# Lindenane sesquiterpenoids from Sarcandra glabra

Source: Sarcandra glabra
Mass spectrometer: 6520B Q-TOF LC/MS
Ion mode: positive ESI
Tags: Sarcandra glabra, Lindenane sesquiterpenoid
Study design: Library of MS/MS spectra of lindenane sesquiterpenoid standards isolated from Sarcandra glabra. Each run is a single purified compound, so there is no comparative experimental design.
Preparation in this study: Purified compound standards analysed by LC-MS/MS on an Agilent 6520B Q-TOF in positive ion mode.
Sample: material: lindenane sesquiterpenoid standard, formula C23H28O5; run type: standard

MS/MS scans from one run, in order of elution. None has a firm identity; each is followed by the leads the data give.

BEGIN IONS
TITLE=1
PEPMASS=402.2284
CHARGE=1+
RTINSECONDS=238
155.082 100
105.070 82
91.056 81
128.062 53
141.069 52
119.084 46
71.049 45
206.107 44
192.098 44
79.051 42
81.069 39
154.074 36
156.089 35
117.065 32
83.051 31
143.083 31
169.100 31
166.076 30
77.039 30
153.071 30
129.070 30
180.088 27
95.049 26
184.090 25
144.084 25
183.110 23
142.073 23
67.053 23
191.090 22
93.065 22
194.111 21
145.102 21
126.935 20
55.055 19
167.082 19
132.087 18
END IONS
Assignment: Tentative composition C23H32NO5+. This ion alone may not settle the call. Some main peaks are unassigned, so the spectrum may be mixed.

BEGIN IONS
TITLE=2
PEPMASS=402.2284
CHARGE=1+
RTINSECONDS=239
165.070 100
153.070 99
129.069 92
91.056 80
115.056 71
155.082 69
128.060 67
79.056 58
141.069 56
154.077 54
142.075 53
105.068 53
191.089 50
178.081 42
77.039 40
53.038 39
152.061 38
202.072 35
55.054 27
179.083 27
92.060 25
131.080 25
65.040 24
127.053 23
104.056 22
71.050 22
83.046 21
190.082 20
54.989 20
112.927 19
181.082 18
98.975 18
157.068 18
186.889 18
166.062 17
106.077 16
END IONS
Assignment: Tentative composition C23H32NO5+. This ion alone may not settle the call.

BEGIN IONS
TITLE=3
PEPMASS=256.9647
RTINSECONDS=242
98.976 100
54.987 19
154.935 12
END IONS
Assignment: Likely inorganic or metal-containing ion. Estimated probability 0.80.

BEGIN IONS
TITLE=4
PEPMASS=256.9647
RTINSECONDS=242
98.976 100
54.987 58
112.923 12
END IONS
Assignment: Likely inorganic or metal-containing ion. Estimated probability 0.80.

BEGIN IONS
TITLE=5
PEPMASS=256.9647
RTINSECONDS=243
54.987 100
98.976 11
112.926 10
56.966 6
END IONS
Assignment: Likely inorganic or metal-containing ion. Estimated probability 0.80.

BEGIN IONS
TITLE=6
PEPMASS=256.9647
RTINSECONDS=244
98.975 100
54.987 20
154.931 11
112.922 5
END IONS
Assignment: Likely inorganic or metal-containing ion. A better scan would help confirm this. Estimated probability 0.78.

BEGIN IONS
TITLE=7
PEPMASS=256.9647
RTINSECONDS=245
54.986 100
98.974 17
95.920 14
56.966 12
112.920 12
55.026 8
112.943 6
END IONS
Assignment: Likely inorganic or metal-containing ion. Estimated probability 0.80.

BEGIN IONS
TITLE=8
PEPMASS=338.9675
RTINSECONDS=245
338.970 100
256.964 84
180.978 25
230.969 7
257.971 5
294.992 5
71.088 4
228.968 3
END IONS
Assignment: Likely inorganic or metal-containing ion. Estimated probability 0.80.
